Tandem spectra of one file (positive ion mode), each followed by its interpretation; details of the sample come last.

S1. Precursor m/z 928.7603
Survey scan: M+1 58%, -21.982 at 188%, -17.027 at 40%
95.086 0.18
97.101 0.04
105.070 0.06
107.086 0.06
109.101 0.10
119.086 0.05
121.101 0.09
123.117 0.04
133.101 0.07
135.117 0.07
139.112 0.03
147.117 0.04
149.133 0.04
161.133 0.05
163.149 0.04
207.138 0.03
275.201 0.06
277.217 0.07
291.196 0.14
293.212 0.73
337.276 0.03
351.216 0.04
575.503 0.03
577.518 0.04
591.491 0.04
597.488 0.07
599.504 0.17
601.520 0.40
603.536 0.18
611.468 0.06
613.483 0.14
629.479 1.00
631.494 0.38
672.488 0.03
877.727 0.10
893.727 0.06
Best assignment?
Ion formula probably C57H102NO8+. Retention 581 s. Energy setting: 35.

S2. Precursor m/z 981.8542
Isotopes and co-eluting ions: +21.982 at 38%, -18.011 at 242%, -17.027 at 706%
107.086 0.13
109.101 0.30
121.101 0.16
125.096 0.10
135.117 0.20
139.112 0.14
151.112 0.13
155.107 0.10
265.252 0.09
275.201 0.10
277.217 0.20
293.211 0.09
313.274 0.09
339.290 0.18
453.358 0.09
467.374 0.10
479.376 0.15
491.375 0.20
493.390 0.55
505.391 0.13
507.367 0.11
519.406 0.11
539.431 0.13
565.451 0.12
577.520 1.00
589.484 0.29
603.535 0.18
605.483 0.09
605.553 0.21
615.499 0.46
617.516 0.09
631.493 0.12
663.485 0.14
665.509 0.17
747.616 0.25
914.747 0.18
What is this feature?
By mass alone: 151.112 C10H15O+, 139.112 C9H15O+, 135.117 C10H15+, 121.101 C9H13+, 109.101 C8H13+. Formula: undetermined. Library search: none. Retention 584 s. Energy setting: 35.

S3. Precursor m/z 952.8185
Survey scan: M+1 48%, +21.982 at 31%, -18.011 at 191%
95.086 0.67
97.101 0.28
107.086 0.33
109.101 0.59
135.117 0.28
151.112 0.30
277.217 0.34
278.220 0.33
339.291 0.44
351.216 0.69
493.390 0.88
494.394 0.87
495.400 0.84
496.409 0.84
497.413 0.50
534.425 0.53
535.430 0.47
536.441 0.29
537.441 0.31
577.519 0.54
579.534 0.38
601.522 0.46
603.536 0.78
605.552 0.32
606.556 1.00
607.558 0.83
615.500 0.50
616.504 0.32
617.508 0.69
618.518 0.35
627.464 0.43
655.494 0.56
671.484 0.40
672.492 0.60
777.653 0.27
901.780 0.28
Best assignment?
By mass alone: 151.112 C10H15O+, 109.101 C8H13+, 107.086 C8H11+, 97.101 C7H13+, 95.086 C7H11+. Formula: undetermined. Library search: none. Retention 584 s. Energy setting: 35.

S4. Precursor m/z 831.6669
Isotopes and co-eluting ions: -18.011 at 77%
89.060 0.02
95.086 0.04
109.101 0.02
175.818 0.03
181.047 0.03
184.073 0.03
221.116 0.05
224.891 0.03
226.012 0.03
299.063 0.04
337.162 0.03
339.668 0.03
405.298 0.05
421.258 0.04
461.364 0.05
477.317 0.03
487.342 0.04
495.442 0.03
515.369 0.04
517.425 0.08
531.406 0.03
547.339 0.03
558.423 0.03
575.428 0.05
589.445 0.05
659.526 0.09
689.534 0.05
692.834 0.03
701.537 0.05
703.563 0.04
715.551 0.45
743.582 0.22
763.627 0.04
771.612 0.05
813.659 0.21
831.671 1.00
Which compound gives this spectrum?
Ion formula probably C46H91N2O10+. This scan alone may not settle the call. Retention 583 s. Energy setting: 35.

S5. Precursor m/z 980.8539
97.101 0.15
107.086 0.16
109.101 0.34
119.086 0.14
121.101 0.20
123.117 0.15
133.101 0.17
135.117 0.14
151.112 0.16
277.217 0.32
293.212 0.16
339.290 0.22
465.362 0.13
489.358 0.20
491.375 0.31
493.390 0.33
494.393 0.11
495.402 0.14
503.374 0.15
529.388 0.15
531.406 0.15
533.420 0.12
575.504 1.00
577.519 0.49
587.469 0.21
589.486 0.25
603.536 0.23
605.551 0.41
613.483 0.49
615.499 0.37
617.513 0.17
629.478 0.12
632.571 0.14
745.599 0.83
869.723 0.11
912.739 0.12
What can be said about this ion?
By mass alone: 151.112 C10H15O+, 123.117 C9H15+, 121.101 C9H13+, 109.101 C8H13+, 107.086 C8H11+. Formula: undetermined. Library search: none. The spectrum may be mixed. Retention 581 s. Energy setting: 35.

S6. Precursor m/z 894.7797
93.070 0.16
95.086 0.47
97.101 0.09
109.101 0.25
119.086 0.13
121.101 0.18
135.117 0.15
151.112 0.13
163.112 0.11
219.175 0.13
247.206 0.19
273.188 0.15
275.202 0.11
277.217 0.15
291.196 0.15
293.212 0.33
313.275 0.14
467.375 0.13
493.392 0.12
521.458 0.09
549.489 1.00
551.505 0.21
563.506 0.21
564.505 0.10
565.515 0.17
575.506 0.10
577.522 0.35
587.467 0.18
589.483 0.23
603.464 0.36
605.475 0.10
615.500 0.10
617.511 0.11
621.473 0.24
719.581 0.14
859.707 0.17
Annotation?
Ion C54H104NO8+, likely [M+NH4]+ of C54H100O8; structure open. The spectrum may be mixed. Retention 583 s. Energy setting: 35.
Candidates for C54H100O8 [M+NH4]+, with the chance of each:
CCCCCCCCC=CCCCCCCCC(=O)OCC(COC(=O)CCCCCCCCCCC)OCC(CO)OC(=O)CCCCCCCC=CCCCCCCCC, p=11%
none of these, p=89%

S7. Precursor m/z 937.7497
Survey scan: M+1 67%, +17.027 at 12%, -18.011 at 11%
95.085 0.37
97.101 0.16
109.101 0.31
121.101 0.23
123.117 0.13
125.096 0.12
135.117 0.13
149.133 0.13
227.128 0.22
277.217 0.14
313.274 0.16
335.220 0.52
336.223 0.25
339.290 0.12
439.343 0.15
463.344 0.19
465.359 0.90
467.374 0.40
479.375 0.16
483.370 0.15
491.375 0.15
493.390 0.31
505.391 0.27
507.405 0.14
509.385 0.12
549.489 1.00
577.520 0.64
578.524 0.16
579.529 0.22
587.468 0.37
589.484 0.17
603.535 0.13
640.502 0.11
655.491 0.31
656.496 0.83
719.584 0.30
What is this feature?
Ion formula probably C57H102NaO8+. Retention 584 s. Energy setting: 35.

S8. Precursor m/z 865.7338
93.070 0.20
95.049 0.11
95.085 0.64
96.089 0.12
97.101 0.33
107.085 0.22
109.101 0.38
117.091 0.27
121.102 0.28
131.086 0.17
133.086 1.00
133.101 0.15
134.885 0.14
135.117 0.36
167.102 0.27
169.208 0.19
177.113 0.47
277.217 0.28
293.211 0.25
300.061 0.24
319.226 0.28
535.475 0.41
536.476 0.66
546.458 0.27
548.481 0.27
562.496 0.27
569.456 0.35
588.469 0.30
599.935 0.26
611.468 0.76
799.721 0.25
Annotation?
Ion formula probably C56H97O6+. This scan alone may not settle the call. The spectrum may be mixed. Retention 583 s. Energy setting: 35.

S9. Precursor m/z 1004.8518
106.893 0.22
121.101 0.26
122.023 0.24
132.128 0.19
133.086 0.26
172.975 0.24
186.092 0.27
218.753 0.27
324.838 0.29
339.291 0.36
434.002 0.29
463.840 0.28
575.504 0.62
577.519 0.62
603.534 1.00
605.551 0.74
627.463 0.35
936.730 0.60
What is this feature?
By mass alone: 121.101 C9H13+. Formula: undetermined. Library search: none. Retention 582 s. Energy setting: 35.

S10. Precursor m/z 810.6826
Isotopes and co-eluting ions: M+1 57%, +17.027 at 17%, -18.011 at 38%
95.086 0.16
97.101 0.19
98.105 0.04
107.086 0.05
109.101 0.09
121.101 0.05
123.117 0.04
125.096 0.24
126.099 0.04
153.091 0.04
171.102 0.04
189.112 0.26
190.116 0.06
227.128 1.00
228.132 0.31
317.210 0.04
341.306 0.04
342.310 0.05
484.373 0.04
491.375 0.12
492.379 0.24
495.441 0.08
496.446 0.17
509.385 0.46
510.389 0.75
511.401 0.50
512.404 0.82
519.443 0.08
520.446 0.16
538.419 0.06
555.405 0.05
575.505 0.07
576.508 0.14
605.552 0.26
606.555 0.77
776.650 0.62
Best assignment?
Ion C48H92NO8+, likely [M+NH4]+ of C48H88O8; structure open. Class: Glycerolipids. Retention 582 s. Energy setting: 35.

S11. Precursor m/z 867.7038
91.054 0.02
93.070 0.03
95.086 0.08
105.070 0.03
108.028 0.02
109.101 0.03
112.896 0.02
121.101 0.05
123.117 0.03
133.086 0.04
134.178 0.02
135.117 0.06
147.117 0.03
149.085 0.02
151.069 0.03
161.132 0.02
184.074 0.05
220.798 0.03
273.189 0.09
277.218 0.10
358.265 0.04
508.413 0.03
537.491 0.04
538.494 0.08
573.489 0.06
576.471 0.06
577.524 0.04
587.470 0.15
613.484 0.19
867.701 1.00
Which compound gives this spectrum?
By mass alone: 135.117 C10H15+, 123.117 C9H15+, 121.101 C9H13+, 109.101 C8H13+, 95.086 C7H11+. Formula: undetermined. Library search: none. Retention 581 s. Energy setting: 35.

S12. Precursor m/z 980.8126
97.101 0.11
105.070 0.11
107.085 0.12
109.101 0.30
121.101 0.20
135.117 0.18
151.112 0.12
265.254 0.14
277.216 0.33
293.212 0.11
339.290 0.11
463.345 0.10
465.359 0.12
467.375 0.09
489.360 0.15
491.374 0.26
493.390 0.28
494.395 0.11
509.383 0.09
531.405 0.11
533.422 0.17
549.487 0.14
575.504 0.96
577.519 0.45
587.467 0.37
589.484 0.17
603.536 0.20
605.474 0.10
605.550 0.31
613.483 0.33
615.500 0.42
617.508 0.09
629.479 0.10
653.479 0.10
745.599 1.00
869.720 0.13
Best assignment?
By mass alone: 151.112 C10H15O+, 135.117 C10H15+, 121.101 C9H13+, 109.101 C8H13+, 107.085 C8H11+. Formula: undetermined. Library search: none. Retention 580 s. Energy setting: 35.

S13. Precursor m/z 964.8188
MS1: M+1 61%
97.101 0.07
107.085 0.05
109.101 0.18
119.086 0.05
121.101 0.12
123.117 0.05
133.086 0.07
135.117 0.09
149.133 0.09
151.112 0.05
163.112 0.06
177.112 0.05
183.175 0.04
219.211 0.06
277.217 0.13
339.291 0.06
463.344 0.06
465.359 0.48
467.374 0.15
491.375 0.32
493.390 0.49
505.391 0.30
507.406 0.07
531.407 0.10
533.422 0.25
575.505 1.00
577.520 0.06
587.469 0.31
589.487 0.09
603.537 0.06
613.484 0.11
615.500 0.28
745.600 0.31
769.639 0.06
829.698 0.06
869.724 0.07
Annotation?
By mass alone: 149.133 C11H17+, 135.117 C10H15+, 121.101 C9H13+, 109.101 C8H13+, 97.101 C7H13+. Formula: undetermined. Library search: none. Retention 581 s. Energy setting: 35.

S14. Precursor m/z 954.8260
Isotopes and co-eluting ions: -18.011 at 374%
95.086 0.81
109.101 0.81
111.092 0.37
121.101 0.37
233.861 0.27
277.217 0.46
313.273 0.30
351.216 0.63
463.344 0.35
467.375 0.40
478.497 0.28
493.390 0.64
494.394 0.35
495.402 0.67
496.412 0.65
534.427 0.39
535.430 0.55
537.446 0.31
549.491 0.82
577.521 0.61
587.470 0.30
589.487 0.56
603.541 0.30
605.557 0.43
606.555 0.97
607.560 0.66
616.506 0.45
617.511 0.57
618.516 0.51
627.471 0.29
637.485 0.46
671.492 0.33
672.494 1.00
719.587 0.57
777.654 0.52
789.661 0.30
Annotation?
By mass alone: 121.101 C9H13+, 111.092 C6H11N2+, 109.101 C8H13+, 95.086 C7H11+. Formula: undetermined. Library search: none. Retention 580 s. Energy setting: 35.

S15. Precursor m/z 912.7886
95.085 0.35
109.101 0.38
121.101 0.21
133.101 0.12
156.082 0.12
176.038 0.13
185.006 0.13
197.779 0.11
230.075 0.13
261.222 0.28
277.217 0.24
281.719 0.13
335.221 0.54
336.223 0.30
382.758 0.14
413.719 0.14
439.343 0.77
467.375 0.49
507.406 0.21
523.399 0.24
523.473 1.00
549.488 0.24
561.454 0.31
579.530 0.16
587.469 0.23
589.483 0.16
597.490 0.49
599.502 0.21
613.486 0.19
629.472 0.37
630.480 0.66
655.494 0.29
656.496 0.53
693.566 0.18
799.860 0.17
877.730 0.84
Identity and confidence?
Ion formula probably C54H106NO9+. Another ion of the same compound would help confirm this. Retention 580 s. Energy setting: 35.

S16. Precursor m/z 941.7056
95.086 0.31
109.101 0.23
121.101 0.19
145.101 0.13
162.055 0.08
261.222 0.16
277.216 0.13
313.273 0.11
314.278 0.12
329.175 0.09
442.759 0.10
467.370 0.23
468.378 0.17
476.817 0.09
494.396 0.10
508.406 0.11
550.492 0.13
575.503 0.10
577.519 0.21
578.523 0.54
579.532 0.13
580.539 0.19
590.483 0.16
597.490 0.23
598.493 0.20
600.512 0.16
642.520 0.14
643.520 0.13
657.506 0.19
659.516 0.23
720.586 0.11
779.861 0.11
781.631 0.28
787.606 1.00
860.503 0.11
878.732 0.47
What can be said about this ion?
By mass alone: 145.101 C11H13+, 121.101 C9H13+, 109.101 C8H13+, 95.086 C7H11+. Formula: undetermined. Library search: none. Retention 582 s. Energy setting: 35.

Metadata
Source: Homo sapiens
Mass spectrometer: Obitrap ID-X Tribrid
Clinical group: deceased body donor
Time: 2-10 days (fresh, pre-placement)
Decomposition stage: Fresh
Method: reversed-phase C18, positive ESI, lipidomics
Material: tibial bone
Project: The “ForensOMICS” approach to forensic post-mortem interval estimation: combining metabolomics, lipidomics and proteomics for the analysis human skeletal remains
